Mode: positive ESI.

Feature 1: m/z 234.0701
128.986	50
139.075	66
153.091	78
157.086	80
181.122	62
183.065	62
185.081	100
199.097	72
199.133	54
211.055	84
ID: No confident formula. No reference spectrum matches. Retention time: 1.7 min.

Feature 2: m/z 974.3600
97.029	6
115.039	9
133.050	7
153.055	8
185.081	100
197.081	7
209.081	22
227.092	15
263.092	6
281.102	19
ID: By mass alone: 153.055 C8H9O3+, 133.050 C5H9O4+, 115.039 C5H7O3+, 97.029 C5H5O2+. No confident formula. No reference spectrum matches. Retention time: 1.8 min.

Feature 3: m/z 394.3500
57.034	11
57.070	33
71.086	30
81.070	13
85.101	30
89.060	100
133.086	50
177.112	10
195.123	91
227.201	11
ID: By mass alone: 133.086 C6H13O3+, 89.060 C4H9O2+, 85.101 C6H13+, 81.070 C6H9+, 71.086 C5H11+, 57.070 C4H9+, 57.034 C3H5O+. No confident formula. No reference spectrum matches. Retention time: 6.4 min.

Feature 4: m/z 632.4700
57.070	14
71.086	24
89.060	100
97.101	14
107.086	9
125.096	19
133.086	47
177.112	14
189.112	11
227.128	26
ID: By mass alone: 133.086 C6H13O3+, 107.086 C8H11+, 97.101 C7H13+, 89.060 C4H9O2+, 71.086 C5H11+, 57.070 C4H9+. No confident formula. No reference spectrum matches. Retention time: 4.8 min.

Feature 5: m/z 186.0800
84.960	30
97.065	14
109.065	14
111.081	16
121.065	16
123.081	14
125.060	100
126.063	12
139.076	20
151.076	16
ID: By mass alone: 111.081 C7H11O+, 109.065 C7H9O+. No confident formula. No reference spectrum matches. Retention time: 1.0 min.

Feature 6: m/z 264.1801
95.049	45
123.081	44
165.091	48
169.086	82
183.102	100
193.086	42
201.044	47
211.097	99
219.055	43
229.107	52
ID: Best ion formula, uncertain: C12H26NO5+. This ion alone may not settle the call. Retention time: 0.7 min.
Assigned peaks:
- m/z 95.049 C6H7O+ (loss of C6H19NO4)
- m/z 165.091 C10H13O2+ (loss of C2H13NO3)
- m/z 169.086 C9H13O3+ (loss of C3H13NO2)
- m/z 183.102 C10H15O3+ (loss of C2H11NO2)

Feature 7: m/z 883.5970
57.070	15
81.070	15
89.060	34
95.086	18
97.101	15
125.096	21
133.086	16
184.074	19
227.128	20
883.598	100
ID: By mass alone: 133.086 C6H13O3+, 97.101 C7H13+, 95.086 C7H11+, 89.060 C4H9O2+, 81.070 C6H9+, 57.070 C4H9+. No confident formula. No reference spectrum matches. Retention time: 5.5 min.

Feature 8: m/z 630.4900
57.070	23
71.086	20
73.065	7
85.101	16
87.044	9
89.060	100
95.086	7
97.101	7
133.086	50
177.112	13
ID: By mass alone: 133.086 C6H13O3+, 97.101 C7H13+, 95.086 C7H11+, 89.060 C4H9O2+, 87.044 C4H7O2+, 85.101 C6H13+, 73.065 C4H9O+, 71.086 C5H11+, 57.070 C4H9+. No confident formula. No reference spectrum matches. Retention time: 5.3 min.

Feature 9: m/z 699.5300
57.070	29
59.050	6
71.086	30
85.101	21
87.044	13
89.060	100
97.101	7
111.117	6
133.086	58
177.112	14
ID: Tentatively CCCCCCCCCCCCCCOCCOCCOCCOCCOCCOCCOCCOCCOCCOCCOCCO or a related isomer (C36H74O12, [M+H]+). Likely class: Organooxygen compounds. Retention time: 5.6 min.
Assigned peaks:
- m/z 57.070 C4H9+
- m/z 59.050 C3H7O+
- m/z 71.086 C5H11+
- m/z 85.101 C6H13+
- m/z 87.044 C4H7O2+
- m/z 89.060 C4H9O2+
- m/z 97.101 C7H13+
- m/z 111.117 C8H15+
- m/z 133.086 C6H13O3+
- m/z 177.112 C8H17O4+
Structure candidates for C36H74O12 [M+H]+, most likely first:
- CCCCCCCCCCCCCCOCCOCCOCCOCCOCCOCCOCCOCCOCCOCCOCCO, p=0.53
- CCCCCCCCCCCCOCCCCOCCOCCOCCOCCOCCOCCOCCOCCOCCOCCO, p=0.04
- something else, p=0.43

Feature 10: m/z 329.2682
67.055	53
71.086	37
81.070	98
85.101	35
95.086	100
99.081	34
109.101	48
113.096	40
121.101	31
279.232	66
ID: A weak lead: FA 18:1;O2 methyl ester, C19H36O4, [M+H]+. Retention time: 5.3 min.
Assigned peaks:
- m/z 67.055 C5H7+
- m/z 71.086 C5H11+
- m/z 81.070 C6H9+
- m/z 85.101 C6H13+
- m/z 95.086 C7H11+
- m/z 99.081 C6H11O+
- m/z 109.101 C8H13+
- m/z 113.096 C7H13O+
- m/z 279.232 C18H31O2+ (loss of CH6O2)

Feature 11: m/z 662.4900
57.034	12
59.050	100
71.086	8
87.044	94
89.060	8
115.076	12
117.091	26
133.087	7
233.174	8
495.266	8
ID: By mass alone: 133.087 C6H13O3+, 117.091 C6H13O2+, 115.076 C6H11O2+, 89.060 C4H9O2+, 87.044 C4H7O2+, 71.086 C5H11+, 59.050 C3H7O+, 57.034 C3H5O+. Ranked ion formulas (unconfirmed): C39H69NO5P+, score 0.25. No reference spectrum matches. Retention time: 7.5 min.

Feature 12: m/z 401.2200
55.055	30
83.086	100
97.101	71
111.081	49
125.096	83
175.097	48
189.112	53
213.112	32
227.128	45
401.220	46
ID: By mass alone: 111.081 C7H11O+, 97.101 C7H13+, 83.086 C6H11+, 55.055 C4H7+. No confident formula. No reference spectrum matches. Retention time: 4.7 min.

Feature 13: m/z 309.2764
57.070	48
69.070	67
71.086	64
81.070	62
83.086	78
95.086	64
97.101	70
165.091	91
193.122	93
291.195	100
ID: By mass alone: 97.101 C7H13+, 95.086 C7H11+, 83.086 C6H11+, 81.070 C6H9+, 71.086 C5H11+, 69.070 C5H9+, 57.070 C4H9+. No confident formula. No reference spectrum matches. Retention time: 5.2 min.

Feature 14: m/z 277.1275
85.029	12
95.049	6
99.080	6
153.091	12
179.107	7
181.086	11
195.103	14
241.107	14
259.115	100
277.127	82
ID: Mass differences fit 2 H2O to 241.107. By mass alone: 99.080 C6H11O+, 85.029 C4H5O2+. No confident formula. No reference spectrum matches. Retention time: 1.3 min.

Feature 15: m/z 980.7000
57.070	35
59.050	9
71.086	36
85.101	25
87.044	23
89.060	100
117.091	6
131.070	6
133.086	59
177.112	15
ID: By mass alone: 133.086 C6H13O3+, 131.070 C6H11O3+, 117.091 C6H13O2+, 89.060 C4H9O2+, 87.044 C4H7O2+, 85.101 C6H13+, 71.086 C5H11+, 59.050 C3H7O+, 57.070 C4H9+. No confident formula. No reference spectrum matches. Retention time: 5.6 min.

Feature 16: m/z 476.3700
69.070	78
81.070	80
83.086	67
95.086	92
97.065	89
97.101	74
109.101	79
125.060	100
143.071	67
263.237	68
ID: By mass alone: 143.071 C7H11O3+, 125.060 C7H9O2+, 109.101 C8H13+, 97.101 C7H13+, 97.065 C6H9O+, 95.086 C7H11+, 83.086 C6H11+, 81.070 C6H9+, 69.070 C5H9+. Ranked ion formulas (unconfirmed): C24H50N3O6+, score 0.24. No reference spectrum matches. Retention time: 5.1 min.

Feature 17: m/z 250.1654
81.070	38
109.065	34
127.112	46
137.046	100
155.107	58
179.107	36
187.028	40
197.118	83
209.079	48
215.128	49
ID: C11H24NO5+; most likely C11H20O5 as [M+NH4]+. No structure assigned. Retention time: 0.7 min.
Assigned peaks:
- m/z 81.070 C6H9+ (loss of C5H15NO5)
- m/z 109.065 C7H9O+ (loss of C4H15NO4)
- m/z 127.112 C8H15O+ (loss of C3H9NO4)
- m/z 155.107 C9H15O2+ (loss of C2H9NO3)
- m/z 179.107 C11H15O2+ (loss of H9NO3)
- m/z 197.118 C11H17O3+ (loss of 2 H2O + NH3)
- m/z 215.128 C11H19O4+ (loss of H2O + NH3)

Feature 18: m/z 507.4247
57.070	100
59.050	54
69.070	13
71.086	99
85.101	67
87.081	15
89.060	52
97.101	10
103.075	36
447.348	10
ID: C28H59O7+; most likely C28H58O7 as [M+H]+. No structure assigned. Likely class: Organooxygen compounds. Retention time: 5.9 min.
Assigned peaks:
- m/z 57.070 C4H9+
- m/z 59.050 C3H7O+
- m/z 69.070 C5H9+
- m/z 71.086 C5H11+
- m/z 85.101 C6H13+
- m/z 87.081 C5H11O+
- m/z 97.101 C7H13+
- m/z 103.075 C5H11O2+
Structure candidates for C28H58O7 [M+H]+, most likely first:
- CCCCCCCCCCCCCOCC(C)OCC(C)OCC(C)OCCOCCOCCO, p=0.20
- CCCCCCCCCCCCOCC(C)OCC(C)OCC(C)OCC(C)OCCOCCO, p=0.16
- CCCCCCCCCCCCCCOCC(C)OCC(C)OCCOCCOCCOCCO, p=0.04
- something else, p=0.60

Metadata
Species: Homo sapiens
Instrument: Q Exactive
This injection: extract: ethanol-water (9:1); clinical group: healthy; material: vagina; method: C18 positive ESI, Q Exactive
Study: Amerindians UrbanizationGradient
Repository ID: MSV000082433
